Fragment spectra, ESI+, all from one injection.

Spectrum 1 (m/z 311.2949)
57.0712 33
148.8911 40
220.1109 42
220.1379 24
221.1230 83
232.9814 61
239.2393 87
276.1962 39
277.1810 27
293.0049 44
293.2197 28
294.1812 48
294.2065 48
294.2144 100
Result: Best ion formula, uncertain: C20H39O2+. A better scan would help confirm this. Retention time: 4.0 min.

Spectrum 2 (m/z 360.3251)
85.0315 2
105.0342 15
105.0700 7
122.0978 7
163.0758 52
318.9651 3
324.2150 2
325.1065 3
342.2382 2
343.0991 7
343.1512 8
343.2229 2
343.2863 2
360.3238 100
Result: Ion formula C24H42NO+; adduct and structure open. Retention time: 4.0 min.

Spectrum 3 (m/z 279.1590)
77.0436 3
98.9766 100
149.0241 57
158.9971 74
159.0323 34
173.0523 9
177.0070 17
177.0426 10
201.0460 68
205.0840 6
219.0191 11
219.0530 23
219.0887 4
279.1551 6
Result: Reads as calcium adduct ion (CaC10H27N2O4+). Retention time: 4.1 min.

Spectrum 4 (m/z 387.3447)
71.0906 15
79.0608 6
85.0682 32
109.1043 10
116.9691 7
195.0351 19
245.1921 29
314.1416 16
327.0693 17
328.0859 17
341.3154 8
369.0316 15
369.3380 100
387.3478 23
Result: Best ion formula, uncertain: C23H47O4+. Retention time: 4.1 min.

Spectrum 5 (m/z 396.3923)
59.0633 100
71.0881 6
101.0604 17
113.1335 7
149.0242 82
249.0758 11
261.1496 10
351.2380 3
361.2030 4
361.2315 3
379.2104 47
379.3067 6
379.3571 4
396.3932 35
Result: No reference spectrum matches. No confident formula. Low-mass fragments fit 113.1335 C8H17+, 101.0604 C5H9O2+. Retention time: 4.2 min.

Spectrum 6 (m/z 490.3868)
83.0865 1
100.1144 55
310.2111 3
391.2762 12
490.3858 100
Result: Best ion formula, uncertain: C30H52NO4+. A better scan would help confirm this. Retention time: 4.2 min.

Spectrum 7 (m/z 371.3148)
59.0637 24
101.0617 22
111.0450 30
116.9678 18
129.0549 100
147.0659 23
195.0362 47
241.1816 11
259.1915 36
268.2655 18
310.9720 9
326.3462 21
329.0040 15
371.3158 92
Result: [M+H]+ of C22H42O4, probably Di(2-ethylhexyl) adipate, CCCCC(CC)COC(=O)CCCCC(=O)OCC(CC)CCCC. Retention time: 4.3 min.
Candidates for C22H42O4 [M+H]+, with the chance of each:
  Di(2-ethylhexyl) adipate, CCCCC(CC)COC(=O)CCCCC(=O)OCC(CC)CCCC 0.74
  Dioctyl adipate, CCCCCCCCOC(=O)CCCCC(=O)OCCCCCCCC 0.05
  not listed 0.21
Peaks:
  371.3158: C22H43O4+ (precursor)
  259.1915: C14H27O4+ from *OC(=O)CCCCC(=O)OCC(CC)CCCC
  241.1816: C14H25O3+ from *C(=O)CCCCC(=O)OCC(CC)CCCC
  147.0659: C6H11O4+
  129.0549: C6H9O3+
  111.0450: C6H7O2+

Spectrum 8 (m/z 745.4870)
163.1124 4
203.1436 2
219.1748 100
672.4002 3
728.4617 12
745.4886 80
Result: Tentatively CC(C)(C)c1cc(Cn2c(=O)n(Cc3cc(C(C)(C)C)c(O)c(C(C)(C)C)c3)c(=O)n(Cc3cc(C(C)(C)C)c(O)c(C(C)(C)C)c3)c2=O)ccc1O (C44H61N3O6, [M+NH4]+). Retention time: 4.3 min.
Candidates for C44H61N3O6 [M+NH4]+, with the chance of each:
  CC(C)(C)c1cc(Cn2c(=O)n(Cc3cc(C(C)(C)C)c(O)c(C(C)(C)C)c3)c(=O)n(Cc3cc(C(C)(C)C)c(O)c(C(C)(C)C)c3)c2=O)ccc1O 0.67
  not listed 0.33
Peaks:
  745.4886: C44H65N4O6+ (precursor)
  728.4617: C44H62N3O6+ loss of NH3
  219.1748: C15H23O+

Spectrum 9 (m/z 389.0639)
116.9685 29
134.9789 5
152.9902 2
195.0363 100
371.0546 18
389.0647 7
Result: The ion at 195.0363 would be the monomer if this is a proton-bound dimer. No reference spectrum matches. No confident formula. Neutral losses: H2O to 371.0546. Retention time: 4.4 min.

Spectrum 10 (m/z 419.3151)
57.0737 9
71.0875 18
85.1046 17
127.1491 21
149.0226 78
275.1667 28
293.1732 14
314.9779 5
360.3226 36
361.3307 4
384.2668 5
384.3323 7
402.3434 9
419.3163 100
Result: Ion formula C26H43O4+; adduct and structure open. A better scan would help confirm this. Retention time: 4.6 min.

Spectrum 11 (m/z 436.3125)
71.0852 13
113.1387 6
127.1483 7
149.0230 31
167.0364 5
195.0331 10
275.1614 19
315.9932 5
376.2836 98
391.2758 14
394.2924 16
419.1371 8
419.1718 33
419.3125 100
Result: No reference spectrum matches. No confident formula. Low-mass fragments fit 127.1483 C9H19+, 71.0852 C5H11+. Retention time: 4.6 min.

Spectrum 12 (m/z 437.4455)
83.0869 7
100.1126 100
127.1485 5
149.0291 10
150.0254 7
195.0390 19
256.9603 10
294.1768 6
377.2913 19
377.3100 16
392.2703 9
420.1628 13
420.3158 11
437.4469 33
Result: C28H57N2O+; most likely C28H56N2O as [M+H]+. No structure assigned. Retention time: 4.6 min.
Peaks:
  437.4469: C28H57N2O+ (precursor)
  127.1485: C9H19+
  100.1126: C6H14N+

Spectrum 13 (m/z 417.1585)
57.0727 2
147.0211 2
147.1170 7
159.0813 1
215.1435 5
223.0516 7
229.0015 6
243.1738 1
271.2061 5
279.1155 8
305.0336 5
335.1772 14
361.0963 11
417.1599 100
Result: Tentatively CC(C)(C)c1ccc(OP2OCC3(COP(O)OC3)CO2)c(C(C)(C)C)c1 (C19H30O6P2, [M+H]+). Retention time: 4.7 min.
Candidates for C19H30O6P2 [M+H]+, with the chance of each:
  CC(C)(C)c1ccc(OP2OCC3(COP(O)OC3)CO2)c(C(C)(C)C)c1 0.53
  not listed 0.47
Peaks:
  417.1599: C19H31O6P2+ (precursor)
  361.0963: C15H23O6P2+ loss of C4H8
  335.1772: C19H28O3P+ loss of H3O3P
  305.0336: C11H15O6P2+ loss of C8H16
  279.1155: C15H20O3P+ loss of C4H11O3P
  243.1738: C17H23O+ loss of C2H8O5P2
  229.0015: C5H11O6P2+ loss of C14H20
  223.0516: C11H12O3P+ loss of C8H19O3P
  215.1435: C15H19O+
  159.0813: C11H11O+
  147.1170: C11H15+
  147.0211: C5H8O3P+

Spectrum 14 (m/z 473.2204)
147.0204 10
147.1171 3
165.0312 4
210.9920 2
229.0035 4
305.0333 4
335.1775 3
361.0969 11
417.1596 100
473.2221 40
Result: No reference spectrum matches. Tentative formulas, best first: C23H39O6P2+, score 0.25. Neutral losses: C4H8 to 417.1596. Retention time: 4.7 min.

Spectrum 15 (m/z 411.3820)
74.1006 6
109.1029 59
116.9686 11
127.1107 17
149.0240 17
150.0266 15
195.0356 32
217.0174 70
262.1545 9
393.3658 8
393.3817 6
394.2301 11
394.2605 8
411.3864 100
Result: Ion formula C26H51O3+; adduct and structure open. A better scan would help confirm this. Retention time: 4.7 min.

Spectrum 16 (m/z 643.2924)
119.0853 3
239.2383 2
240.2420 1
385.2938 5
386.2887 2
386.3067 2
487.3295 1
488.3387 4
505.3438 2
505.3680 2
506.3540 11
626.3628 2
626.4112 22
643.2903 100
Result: Best ion formula, uncertain: C33H50NaO7P2+. Another ion of the same compound would help confirm this. Retention time: 4.7 min.

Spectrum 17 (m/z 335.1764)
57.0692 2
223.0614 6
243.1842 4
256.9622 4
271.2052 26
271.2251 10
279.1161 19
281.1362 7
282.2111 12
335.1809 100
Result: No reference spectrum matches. No confident formula. Neutral losses: C4H8 to 279.1161. Low-mass fragments fit 57.0692 C4H9+. Retention time: 4.7 min.

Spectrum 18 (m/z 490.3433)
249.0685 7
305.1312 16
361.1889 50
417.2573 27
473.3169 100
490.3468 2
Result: Best ion formula, uncertain: C29H49NO3P+. Retention time: 4.8 min.
Candidates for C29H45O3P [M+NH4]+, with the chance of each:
  bis(2,4-ditert-butylphenyl) methyl phosphite, COP(Oc1ccc(C(C)(C)C)cc1C(C)(C)C)Oc1ccc(C(C)(C)C)cc1C(C)(C)C 0.30
  CC(C)(C)c1ccc(OP(C)(=O)Oc2ccc(C(C)(C)C)cc2C(C)(C)C)c(C(C)(C)C)c1 0.11
  not listed 0.59
Peaks:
  490.3468: C29H49NO3P+ (precursor)
  473.3169: C29H46O3P+ loss of NH3
  417.2573: C25H38O3P+ loss of C4H11N
  305.1312: C17H22O3P+ loss of C12H27N

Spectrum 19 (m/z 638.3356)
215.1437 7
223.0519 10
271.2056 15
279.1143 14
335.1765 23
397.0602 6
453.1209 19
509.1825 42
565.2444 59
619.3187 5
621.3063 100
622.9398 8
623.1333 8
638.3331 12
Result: Best ion formula, uncertain: C33H54NO7P2+. Retention time: 4.9 min.

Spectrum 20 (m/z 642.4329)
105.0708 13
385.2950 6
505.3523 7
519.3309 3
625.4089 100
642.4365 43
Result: Best ion formula, uncertain: C38H60NO7+. Retention time: 5.1 min.
Candidates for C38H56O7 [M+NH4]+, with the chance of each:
  CCCCCCCCCCCCCCCC(=O)OCC(O)C1OC(c2ccc(C)cc2)OC2COC(c3ccc(C)cc3)OC21 (in silico) 0.10
  not listed 0.90
Peaks:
  642.4365: C38H60NO7+ (precursor)
  625.4089: C38H57O7+ loss of NH3
  505.3523: C30H49O6+ loss of C8H11NO
  385.2950: C22H41O5+
  105.0708: C8H9+

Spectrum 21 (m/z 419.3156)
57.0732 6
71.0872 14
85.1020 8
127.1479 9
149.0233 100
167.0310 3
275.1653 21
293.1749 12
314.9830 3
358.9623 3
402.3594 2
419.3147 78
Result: [M+H]+ of C26H42O4; probably Diisononyl phthalate, CC(C)CCCCCCOC(=O)c1ccccc1C(=O)OCCCCCCC(C)C or a near isomer. Retention time: 5.1 min.
Candidates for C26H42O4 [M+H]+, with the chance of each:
  Diisononyl phthalate, CC(C)CCCCCCOC(=O)c1ccccc1C(=O)OCCCCCCC(C)C 0.76
  Bis(3,5,5-trimethylhexyl) phthalate, CC(CCOC(=O)c1ccccc1C(=O)OCCC(C)CC(C)(C)C)CC(C)(C)C 0.08
  not listed 0.16
Peaks:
  419.3147: C26H43O4+ (precursor)
  293.1749: C17H25O4+ loss of C9H18
  275.1653: C17H23O3+ loss of C9H20O
  149.0233: C8H5O3+
  127.1479: C9H19+
  85.1020: C6H13+

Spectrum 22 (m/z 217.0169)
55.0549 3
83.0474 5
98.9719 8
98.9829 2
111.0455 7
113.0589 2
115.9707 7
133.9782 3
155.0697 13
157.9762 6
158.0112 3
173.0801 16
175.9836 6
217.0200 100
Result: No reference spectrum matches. No confident formula. Low-mass fragments fit 55.0549 C4H7+. Retention time: 5.1 min.

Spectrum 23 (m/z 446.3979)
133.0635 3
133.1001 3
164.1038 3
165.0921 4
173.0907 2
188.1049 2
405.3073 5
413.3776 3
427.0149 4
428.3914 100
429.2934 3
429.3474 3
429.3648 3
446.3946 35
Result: Best ion formula, uncertain: C29H52NO2+. A better scan would help confirm this. Retention time: 5.2 min.
Peaks:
  446.3946: C29H52NO2+ (precursor)
  428.3914: C29H50NO+ loss of H2O
  165.0921: C10H13O2+

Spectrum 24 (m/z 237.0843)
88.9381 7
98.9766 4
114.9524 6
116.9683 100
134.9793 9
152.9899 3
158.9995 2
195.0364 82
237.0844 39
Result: Reads as calcium adduct ion (CaC8H21O3S+). Retention time: 5.2 min.

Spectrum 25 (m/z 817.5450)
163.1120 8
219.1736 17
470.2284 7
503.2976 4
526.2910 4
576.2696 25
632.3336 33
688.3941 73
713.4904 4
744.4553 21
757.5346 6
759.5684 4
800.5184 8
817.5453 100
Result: Best ion formula, uncertain: C48H73N4O7+. A better scan would help confirm this. Retention time: 5.2 min.
Peaks:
  817.5453: C48H73N4O7+ (precursor)
  800.5184: C48H70N3O7+ loss of NH3
  744.4553: C44H62N3O7+ loss of C4H11N
  688.3941: C40H54N3O7+ loss of C8H19N
  632.3336: C36H46N3O7+ loss of C12H27N
  576.2696: C32H38N3O7+
  526.2910: C29H40N3O6+
  503.2976: C29H43O7+
  470.2284: C25H32N3O6+
  163.1120: C11H15O+

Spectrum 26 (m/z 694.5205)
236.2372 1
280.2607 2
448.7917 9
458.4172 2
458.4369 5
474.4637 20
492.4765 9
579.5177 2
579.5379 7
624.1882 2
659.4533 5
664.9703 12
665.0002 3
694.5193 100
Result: Tentatively the lipid HexCer 32:1;O2 (C38H73NO8, [M+Na]+). Retention time: 5.2 min.
Peaks:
  694.5193: C38H73NNaO8+ (precursor)
  579.5379: C37H71O4+ loss of CH2NNaO4
  474.4637: C30H61NNaO+
  280.2607: C16H35NNaO+

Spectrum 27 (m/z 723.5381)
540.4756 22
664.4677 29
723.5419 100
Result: Tentatively the lipid SM 34:2;O2 (C39H77N2O6P, [M+Na]+). Retention time: 5.4 min.
Peaks:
  723.5419: C39H77N2NaO6P+ (precursor)
  664.4677: C36H68NNaO6P+ loss of C3H9N

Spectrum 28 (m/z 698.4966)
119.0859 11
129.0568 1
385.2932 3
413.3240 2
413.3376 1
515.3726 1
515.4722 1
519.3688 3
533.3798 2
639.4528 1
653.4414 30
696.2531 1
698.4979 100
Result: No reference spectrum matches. No confident formula. Neutral losses: C2H7N to 653.4414. Low-mass fragments fit 119.0859 C9H11+. Retention time: 5.5 min.

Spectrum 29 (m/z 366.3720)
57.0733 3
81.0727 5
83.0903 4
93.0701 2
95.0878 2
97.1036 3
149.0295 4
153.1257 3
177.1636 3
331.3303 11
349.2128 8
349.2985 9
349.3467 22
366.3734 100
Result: Best ion formula, uncertain: C24H48NO+. Retention time: 5.5 min.

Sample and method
Organism or sample type: Homo sapiens
Treatment: aromatase inhibitor therapy
Method: positive mode
Clinical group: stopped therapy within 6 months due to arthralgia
Time: 3 months
Material: serum
Study: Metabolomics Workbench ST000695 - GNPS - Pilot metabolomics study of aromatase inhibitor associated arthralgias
